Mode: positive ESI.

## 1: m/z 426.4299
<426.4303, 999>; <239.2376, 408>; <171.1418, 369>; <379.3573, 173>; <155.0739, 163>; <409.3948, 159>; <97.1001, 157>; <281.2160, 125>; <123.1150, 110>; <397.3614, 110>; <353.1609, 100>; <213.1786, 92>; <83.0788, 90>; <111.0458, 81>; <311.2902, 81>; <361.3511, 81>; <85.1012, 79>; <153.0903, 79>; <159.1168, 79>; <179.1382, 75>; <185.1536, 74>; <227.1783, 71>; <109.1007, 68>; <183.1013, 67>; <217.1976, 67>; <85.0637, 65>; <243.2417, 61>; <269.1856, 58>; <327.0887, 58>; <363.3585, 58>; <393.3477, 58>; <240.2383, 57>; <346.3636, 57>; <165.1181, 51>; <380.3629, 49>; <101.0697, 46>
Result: Best ion formula, uncertain: C27H56NO2+. A better scan would help confirm this. Eluted at 9.4 min.

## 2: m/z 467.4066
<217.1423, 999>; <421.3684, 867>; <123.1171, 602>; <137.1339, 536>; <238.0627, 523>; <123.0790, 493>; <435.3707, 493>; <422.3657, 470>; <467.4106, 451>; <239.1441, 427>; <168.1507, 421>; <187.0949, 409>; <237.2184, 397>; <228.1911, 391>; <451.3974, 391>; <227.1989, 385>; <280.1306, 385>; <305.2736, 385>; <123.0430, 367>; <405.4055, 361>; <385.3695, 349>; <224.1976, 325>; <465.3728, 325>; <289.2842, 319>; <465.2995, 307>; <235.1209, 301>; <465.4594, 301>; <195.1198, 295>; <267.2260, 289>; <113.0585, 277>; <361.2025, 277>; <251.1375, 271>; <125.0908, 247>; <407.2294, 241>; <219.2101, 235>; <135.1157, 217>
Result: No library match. Tentative formulas, best first: C29H55O4+ (score 0.34, explains 62%). By mass alone: 123.1171 C9H15+. Eluted at 9.6 min.

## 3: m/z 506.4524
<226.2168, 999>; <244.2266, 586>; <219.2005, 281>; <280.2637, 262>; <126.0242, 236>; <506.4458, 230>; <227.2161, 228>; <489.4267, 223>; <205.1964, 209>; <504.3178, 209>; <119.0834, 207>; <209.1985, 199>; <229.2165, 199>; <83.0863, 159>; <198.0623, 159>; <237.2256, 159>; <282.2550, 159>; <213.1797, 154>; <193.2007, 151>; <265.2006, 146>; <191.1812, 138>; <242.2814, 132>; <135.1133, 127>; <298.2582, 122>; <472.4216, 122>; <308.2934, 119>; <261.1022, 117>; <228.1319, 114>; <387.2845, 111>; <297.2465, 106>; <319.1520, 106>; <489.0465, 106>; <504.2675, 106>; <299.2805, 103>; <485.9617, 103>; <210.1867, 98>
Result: Best ion formula, uncertain: C32H60NO3+. A better scan would help confirm this. Eluted at 9.5 min.

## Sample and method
Source: Homo sapiens
Acquired on: maXis
Preparation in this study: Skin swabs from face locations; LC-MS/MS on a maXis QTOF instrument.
Time: day 1, 8 hours after first use
Material: facial skin swab
Treatment: Colgate facial cleanser
Data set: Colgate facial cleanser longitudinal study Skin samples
